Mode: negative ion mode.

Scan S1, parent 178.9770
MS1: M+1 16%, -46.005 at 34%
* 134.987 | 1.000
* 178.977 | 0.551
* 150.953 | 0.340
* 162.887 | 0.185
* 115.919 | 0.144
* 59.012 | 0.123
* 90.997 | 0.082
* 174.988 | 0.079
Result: Likely inorganic or metal-containing ion. Estimated probability 0.80. Observed at 40.6 min. Energy setting: 21.5.

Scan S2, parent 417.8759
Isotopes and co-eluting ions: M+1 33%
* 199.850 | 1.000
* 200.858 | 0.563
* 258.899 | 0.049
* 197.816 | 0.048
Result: Likely inorganic or metal-containing ion. Estimated probability 0.80. Observed at 40.6 min. Energy setting: 21.5.

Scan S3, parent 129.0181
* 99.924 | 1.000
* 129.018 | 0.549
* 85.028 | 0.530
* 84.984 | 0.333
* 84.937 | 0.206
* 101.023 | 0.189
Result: Likely inorganic or metal-containing ion. Estimated probability 0.80. The spectrum may be mixed. Observed at 40.6 min. Energy setting: 21.5.

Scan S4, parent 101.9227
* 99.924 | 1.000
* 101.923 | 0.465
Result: Likely inorganic or metal-containing ion. A better scan would help confirm this. Estimated probability 0.78. The spectrum may be mixed. Observed at 40.6 min. Energy setting: 21.5.

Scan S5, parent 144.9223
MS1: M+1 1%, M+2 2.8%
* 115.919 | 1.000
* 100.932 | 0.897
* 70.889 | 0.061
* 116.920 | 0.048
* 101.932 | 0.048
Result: Likely inorganic or metal-containing ion. Estimated probability 0.80. Observed at 40.6 min. Energy setting: 21.5.

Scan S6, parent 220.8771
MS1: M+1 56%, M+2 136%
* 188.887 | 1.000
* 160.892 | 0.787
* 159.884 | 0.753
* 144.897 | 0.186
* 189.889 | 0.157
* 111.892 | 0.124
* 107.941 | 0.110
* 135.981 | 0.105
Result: Likely inorganic or metal-containing ion. Estimated probability 0.80. Observed at 40.6 min. Energy setting: 21.5.

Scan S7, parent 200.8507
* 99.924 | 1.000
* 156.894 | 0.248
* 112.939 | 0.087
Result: Likely inorganic or metal-containing ion. A better scan would help confirm this. Estimated probability 0.77. The spectrum may be mixed. Observed at 40.6 min. Energy setting: 21.5.

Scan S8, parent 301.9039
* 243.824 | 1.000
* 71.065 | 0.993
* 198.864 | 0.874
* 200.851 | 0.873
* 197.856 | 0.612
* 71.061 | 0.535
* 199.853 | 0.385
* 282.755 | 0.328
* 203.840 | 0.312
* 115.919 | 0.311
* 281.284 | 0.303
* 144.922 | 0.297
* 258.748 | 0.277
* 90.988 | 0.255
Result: Likely inorganic or metal-containing ion. Estimated probability 0.80. Observed at 40.6 min. Energy setting: 21.5.

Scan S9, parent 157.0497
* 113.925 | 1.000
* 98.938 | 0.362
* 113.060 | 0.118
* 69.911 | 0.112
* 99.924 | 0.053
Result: Likely inorganic or metal-containing ion. Estimated probability 0.80. The spectrum may be mixed. Observed at 40.6 min. Energy setting: 21.5.

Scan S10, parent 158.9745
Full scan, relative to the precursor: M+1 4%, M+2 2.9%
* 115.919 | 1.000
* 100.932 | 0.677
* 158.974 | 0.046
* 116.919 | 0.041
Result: Likely inorganic or metal-containing ion. Estimated probability 0.80. Observed at 40.6 min. Energy setting: 21.5.

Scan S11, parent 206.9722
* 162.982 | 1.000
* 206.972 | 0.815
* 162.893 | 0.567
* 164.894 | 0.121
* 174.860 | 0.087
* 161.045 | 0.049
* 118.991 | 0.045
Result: Likely inorganic or metal-containing ion. Estimated probability 0.80. The spectrum may be mixed. Observed at 40.6 min. Energy setting: 21.5.

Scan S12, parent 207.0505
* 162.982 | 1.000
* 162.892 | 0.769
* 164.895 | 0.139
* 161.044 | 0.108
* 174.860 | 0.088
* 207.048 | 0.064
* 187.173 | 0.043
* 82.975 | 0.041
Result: Likely inorganic or metal-containing ion. Estimated probability 0.80. The spectrum may be mixed. Observed at 40.6 min. Energy setting: 21.5.

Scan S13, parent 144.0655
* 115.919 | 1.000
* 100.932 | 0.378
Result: Likely inorganic or metal-containing ion. Estimated probability 0.80. Observed at 40.6 min. Energy setting: 21.5.

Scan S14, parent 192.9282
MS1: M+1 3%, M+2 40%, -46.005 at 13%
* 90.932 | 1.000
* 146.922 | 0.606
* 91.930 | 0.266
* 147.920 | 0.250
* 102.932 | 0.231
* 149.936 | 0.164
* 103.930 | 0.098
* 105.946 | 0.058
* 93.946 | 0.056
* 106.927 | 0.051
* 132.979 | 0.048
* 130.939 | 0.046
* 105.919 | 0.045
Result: Likely inorganic or metal-containing ion. Estimated probability 0.80. Observed at 40.7 min. Energy setting: 21.5.

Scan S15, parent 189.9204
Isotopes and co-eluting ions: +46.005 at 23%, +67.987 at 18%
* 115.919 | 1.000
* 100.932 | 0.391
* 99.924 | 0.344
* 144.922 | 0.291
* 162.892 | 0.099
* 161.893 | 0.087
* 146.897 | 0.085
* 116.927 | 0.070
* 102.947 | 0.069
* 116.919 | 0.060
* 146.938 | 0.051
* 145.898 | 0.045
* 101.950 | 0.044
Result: Likely inorganic or metal-containing ion. Estimated probability 0.80. Observed at 40.7 min. Energy setting: 21.5.

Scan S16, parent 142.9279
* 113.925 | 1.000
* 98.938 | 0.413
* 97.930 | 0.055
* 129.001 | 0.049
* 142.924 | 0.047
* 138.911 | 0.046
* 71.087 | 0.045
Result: Likely inorganic or metal-containing ion. A better scan would help confirm this. Estimated probability 0.78. Observed at 40.7 min. Energy setting: 21.5.

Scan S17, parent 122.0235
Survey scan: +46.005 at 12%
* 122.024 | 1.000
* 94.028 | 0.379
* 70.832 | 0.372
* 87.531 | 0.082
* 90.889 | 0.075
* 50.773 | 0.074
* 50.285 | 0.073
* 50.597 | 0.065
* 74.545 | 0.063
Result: Likely inorganic or metal-containing ion. A better scan would help confirm this. Estimated probability 0.78. Observed at 40.7 min. Energy setting: 21.5.

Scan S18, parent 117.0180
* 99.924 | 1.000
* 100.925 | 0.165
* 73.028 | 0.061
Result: Likely inorganic or metal-containing ion. Estimated probability 0.80. The spectrum may be mixed. Observed at 40.7 min. Energy setting: 21.5.

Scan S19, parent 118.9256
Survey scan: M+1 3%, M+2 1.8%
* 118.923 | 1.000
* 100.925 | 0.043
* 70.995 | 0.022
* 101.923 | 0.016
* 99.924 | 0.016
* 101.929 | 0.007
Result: Likely inorganic or metal-containing ion. Estimated probability 0.65. Observed at 40.7 min. Energy setting: 21.5.

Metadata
Species: Solanum lycopersicum
MS platform: Thermo Q Exactive Plus Orbitrap
Extract: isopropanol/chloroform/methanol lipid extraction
Treatment: control (no waterlogging)
Strain: Moneymaker
Material: roots
Method: C30 reversed phase, negative mode
Run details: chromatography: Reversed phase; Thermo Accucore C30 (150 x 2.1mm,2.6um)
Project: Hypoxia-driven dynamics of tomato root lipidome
